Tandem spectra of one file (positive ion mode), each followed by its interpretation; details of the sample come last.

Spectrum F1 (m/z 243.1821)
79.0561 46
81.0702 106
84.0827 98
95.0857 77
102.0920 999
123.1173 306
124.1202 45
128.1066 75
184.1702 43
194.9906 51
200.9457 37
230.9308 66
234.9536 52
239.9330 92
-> By mass alone: 123.1173 C9H15+, 102.0920 C5H12NO+, 95.0857 C7H11+, 81.0702 C6H9+. No confident formula. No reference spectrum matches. Retention time: 89 s.

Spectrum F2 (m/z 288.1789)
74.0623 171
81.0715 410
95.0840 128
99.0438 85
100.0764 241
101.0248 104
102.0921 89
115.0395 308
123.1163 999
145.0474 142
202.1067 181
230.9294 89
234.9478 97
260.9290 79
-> Tentative composition C14H26NO5+. The call may need more than this one scan. Retention time: 220 s.
Peaks: 99.0438 C5H7O2+ | 115.0395 C5H7O3+ | 123.1163 C9H15+ | 202.1067 C9H16NO4+ (C5H10O lost)

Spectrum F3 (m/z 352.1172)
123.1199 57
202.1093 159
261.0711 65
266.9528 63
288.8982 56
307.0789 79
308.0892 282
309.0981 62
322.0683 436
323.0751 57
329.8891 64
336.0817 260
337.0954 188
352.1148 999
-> Tentative composition C20H18NO5+. Retention time: 224 s.
Peaks: 308.0892 C18H14NO4+ (C2H4O lost) | 322.0683 C18H12NO5+ (C2H6 lost) | 352.1148 C20H18NO5+ (precursor)

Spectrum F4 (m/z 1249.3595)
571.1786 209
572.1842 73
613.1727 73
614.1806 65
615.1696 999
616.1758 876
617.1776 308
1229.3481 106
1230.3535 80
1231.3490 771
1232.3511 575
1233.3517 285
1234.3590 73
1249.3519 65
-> Mass differences fit H2O to 1231.3490, HF to 1229.3481. No confident formula. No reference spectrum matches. Retention time: 340 s.

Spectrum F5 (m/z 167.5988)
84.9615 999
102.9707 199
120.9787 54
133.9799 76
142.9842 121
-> Reads as inorganic or metal-containing ion. Retention time: 412 s.

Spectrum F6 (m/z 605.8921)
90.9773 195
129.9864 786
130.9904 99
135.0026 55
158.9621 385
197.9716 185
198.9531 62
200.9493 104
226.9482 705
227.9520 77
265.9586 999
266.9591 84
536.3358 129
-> Reads as inorganic or metal-containing ion. Retention time: 670 s.

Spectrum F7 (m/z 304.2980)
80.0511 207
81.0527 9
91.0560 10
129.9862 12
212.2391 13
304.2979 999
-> Composition C21H38N+; not identified further. A better scan would help confirm this. Retention time: 722 s.

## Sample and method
Species: Mus musculus
Acquired on: impact
Preparation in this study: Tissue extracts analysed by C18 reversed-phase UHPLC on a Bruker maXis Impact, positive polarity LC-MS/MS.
Method: C18 RP-UHPLC positive maXis Impact
Material: vagina
